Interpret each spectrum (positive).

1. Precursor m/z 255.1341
133.077(53) "C8H9N2+"
135.091(50) "C8H11N2+"
145.076(39) "C9H9N2+"
147.091(100) "C9H11N2+"
148.103(37)
159.091(41) "C10H11N2+"
161.107(47) "C10H13N2+"
177.101(34) "C10H13N2O+"
191.116(50) "C11H15N2O+"
219.112(35) "C12H15N2O2+"
ID: C12H19N2O4+; most likely C12H18N2O4 as [M+H]+. No structure assigned. Estimated probability 0.75. Retention time: 47 s.

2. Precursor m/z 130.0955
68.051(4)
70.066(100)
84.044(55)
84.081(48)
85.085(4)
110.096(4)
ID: Small ions: 84.044 C4H6NO+. Possible markers: 84.044 (glutamate or glutamine fragment). Retention time: 18 s.

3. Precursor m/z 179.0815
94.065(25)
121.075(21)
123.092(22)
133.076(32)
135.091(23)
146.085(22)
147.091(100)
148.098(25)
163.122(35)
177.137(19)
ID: Composition C9H11N2O2+; not identified further. Retention time: 33 s.

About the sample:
Organism or sample type: Solanum tuberosum
Mass spectrometer: maXis
Preparation in this study: C18 reversed-phase UHPLC on a Bruker maXis Impact, positive polarity, LC-MS and LC-MS/MS.
Method: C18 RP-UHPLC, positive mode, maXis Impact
Project: Food potato 2018
